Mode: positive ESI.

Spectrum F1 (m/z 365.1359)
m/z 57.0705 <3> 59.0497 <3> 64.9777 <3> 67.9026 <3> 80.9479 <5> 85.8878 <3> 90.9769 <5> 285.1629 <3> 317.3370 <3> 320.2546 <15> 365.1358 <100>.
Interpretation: Tentative composition C20H22NaO5+. Another ion of the same compound would help confirm this. It comes off at 3.9 min.

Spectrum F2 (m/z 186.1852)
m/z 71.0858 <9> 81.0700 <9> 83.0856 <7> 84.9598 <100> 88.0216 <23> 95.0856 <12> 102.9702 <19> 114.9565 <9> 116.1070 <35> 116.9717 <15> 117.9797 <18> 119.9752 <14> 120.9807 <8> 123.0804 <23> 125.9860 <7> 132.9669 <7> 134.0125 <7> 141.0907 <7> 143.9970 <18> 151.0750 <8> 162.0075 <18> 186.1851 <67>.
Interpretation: Likely formula C11H23NO ([M+H]+, ion C11H24NO+). Some main peaks are unassigned, so the spectrum may be mixed. It comes off at 3.8 min.

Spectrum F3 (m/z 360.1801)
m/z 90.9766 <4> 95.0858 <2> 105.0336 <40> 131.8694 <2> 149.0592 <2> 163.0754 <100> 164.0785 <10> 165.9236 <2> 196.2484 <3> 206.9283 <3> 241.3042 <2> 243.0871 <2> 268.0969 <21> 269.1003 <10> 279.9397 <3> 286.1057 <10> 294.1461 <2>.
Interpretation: The ion is C20H26NO5+. This scan alone may not settle the call. It comes off at 3.7 min.
Peak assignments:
- 105.0336: C7H5O+
- 163.0754: C10H11O2+

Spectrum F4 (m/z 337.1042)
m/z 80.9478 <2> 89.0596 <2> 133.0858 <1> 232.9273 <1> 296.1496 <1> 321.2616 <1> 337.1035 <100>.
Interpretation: The ion is C18H18NaO5+. Another ion of the same compound would help confirm this. It comes off at 3.9 min.

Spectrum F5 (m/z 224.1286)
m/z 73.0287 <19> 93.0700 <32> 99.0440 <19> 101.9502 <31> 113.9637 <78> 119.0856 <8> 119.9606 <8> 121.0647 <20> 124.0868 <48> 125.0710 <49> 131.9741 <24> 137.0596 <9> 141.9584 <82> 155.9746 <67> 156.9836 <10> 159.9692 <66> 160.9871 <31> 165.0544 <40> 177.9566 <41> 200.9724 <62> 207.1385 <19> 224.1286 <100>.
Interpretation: Tentative composition C12H18NO3+. The call may need more than this one scan. Some main peaks are unassigned, so the spectrum may be mixed. It comes off at 4.0 min.

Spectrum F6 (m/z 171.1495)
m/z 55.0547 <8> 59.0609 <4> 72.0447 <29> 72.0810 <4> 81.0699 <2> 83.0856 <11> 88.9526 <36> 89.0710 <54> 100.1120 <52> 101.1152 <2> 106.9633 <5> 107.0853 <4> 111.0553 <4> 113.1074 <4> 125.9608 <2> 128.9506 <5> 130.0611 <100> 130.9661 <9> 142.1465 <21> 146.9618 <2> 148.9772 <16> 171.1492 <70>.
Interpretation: Likely formula C9H18N2O ([M+H]+, ion C9H19N2O+). It comes off at 3.9 min.
Ranked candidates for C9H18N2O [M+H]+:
- 0.25 2-amino-N-cyclohexylpropanamide, CC(N)C(=O)NC1CCCCC1
- 0.12 1-Cyclohexyl-3-ethylurea, CCNC(=O)NC1CCCCC1
- 0.63 other
Peak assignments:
- 55.0547: C4H7+
- 72.0447: C3H6NO+ (loss of C6H13N)
- 72.0810: C4H10N+ (loss of C5H9NO)
- 83.0856: C6H11+ (loss of C3H8N2O)
- 89.0710: C3H9N2O+ (loss of C6H10)
- 100.1120: C6H14N+ (loss of C3H5NO)
- 107.0853: C8H11+ (loss of CH8N2O)
- 113.1074: C6H13N2+ (loss of C3H6O)
- 171.1492: precursor

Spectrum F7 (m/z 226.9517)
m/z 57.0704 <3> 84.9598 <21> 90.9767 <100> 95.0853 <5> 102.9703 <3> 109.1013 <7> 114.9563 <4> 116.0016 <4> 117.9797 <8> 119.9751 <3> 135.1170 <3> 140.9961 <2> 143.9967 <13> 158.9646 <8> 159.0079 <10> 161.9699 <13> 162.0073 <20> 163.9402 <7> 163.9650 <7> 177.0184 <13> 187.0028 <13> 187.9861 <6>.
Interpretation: Likely salt cluster ion: C3HO4F3Na3+. It comes off at 4.0 min.

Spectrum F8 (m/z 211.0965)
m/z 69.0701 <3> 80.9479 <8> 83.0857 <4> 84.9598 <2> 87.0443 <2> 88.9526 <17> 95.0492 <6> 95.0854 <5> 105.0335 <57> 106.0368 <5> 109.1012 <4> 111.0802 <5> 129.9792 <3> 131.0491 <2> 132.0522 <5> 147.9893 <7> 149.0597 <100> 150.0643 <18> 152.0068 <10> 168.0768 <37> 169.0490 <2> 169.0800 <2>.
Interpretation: [M+H]+ of C11H14O4, probably 2-(2-Hydroxyethoxy)ethyl benzoate, O=C(OCCOCCO)c1ccccc1. It comes off at 3.9 min.
Ranked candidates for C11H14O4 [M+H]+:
- 0.72 2-(2-Hydroxyethoxy)ethyl benzoate, O=C(OCCOCCO)c1ccccc1
- 0.28 other
Peak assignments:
- 83.0857: C6H11+
- 95.0492: C6H7O+
- 95.0854: C7H11+
- 105.0335: C7H5O+ benzoyl
- 111.0802: C7H11O+
- 149.0597: C9H9O2+ (piece *CCOC(=O)c1ccccc1)

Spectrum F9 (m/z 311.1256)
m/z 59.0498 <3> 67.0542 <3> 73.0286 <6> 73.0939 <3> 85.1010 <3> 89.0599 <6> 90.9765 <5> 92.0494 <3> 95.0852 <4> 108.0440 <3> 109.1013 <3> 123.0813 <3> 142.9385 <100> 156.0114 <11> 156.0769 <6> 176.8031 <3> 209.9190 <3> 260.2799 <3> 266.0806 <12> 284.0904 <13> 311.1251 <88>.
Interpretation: Small ions: 89.0599 C4H9O2+, 73.0286 C3H5O2+. It comes off at 3.9 min.

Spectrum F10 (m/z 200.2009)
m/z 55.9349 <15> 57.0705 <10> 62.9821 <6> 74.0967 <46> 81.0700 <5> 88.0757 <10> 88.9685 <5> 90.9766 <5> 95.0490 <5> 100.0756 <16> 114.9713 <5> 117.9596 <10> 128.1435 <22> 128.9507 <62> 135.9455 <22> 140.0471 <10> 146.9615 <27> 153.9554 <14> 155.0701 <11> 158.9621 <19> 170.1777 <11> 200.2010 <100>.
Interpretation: Likely formula C12H25NO ([M+H]+, ion C12H26NO+). It comes off at 4.0 min.

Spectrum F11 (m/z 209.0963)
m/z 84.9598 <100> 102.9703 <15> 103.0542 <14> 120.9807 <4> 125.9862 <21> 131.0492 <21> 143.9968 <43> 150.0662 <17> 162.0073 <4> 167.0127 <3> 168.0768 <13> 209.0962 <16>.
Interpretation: Likely calcium adduct ion: CaC9H17N2O+. It comes off at 3.9 min.

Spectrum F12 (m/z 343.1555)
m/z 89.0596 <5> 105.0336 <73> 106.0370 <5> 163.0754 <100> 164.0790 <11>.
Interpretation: Tentatively Di(propylene glycol) dibenzoate, CC(COCC(C)OC(=O)c1ccccc1)OC(=O)c1ccccc1 (C20H22O5, [M+H]+). Class: Benzene and substituted derivatives. It comes off at 3.7 min.
Ranked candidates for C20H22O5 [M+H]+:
- 0.61 Di(propylene glycol) dibenzoate, CC(COCC(C)OC(=O)c1ccccc1)OC(=O)c1ccccc1
- 0.11 2-(2-benzoyloxypropoxy)propyl benzoate, CC(COC(=O)c1ccccc1)OCC(C)OC(=O)c1ccccc1
- 0.10 3-(3-benzoyloxypropoxy)propyl benzoate, O=C(OCCCOCCCOC(=O)c1ccccc1)c1ccccc1
- 0.09 2-(1-benzoyloxypropan-2-yloxy)propyl benzoate, CC(COC(=O)c1ccccc1)OC(C)COC(=O)c1ccccc1
- 0.09 other
Peak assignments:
- 105.0336: C7H5O+
- 163.0754: C10H11O2+

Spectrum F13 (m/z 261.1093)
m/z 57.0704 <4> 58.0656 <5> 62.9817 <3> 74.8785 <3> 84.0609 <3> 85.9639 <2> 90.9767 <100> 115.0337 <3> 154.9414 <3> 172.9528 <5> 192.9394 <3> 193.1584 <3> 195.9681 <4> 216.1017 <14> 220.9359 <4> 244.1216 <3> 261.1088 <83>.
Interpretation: Likely inorganic or metal-containing ion. It comes off at 3.9 min.

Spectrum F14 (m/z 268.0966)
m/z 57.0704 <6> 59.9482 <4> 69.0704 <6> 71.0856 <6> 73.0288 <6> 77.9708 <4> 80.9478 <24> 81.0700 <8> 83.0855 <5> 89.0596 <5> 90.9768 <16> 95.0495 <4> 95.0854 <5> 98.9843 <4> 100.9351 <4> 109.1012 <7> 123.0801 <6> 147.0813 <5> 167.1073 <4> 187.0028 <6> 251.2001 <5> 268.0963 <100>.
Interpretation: Tentative composition C16H14NO3+. This scan alone may not settle the call. It comes off at 3.9 min.

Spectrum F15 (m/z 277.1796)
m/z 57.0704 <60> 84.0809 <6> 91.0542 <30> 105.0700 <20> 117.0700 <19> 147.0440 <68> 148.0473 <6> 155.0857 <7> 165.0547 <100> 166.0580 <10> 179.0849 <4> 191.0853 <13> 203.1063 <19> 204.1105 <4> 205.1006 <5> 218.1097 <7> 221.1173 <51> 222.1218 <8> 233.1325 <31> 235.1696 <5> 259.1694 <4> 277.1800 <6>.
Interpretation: [M+H]+ of C17H24O3; a weak lead is 3,5-Di-tert-butyl-4-hydroxycinnamic acid, (E)-, CC(C)(C)c1cc(C=CC(=O)O)cc(C(C)(C)C)c1O or something close to it. Class: Cinnamic acids and derivatives. It comes off at 3.9 min.
Ranked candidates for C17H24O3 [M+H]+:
- 0.42 3,5-Di-tert-butyl-4-hydroxycinnamic acid, (E)-, CC(C)(C)c1cc(C=CC(=O)O)cc(C(C)(C)C)c1O
- 0.04 6,8-ditert-butyl-2-hydroxy-2,3-dihydrochromen-4-one, CC(C)(C)c1cc2c(c(C(C)(C)C)c1)OC(O)CC2=O
- 0.54 other
Peak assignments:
- 57.0704: C4H9+
- 91.0542: C7H7+
- 105.0700: C8H9+
- 117.0700: C9H9+
- 147.0440: C9H7O2+
- 165.0547: C9H9O3+
- 203.1063: C13H15O2+ (loss of C4H10O)
- 221.1173: C13H17O3+ (loss of C4H8)
- 235.1696: C15H23O2+ (loss of C2H2O)
- 259.1694: C17H23O2+ (loss of H2O)
- 277.1800: precursor

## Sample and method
Sample origin: Homo sapiens
Instrument: Q Exactive
Sample metadata: extract: ethanol-water (9:1); method: C18 reverse phase, positive ESI, Q Exactive
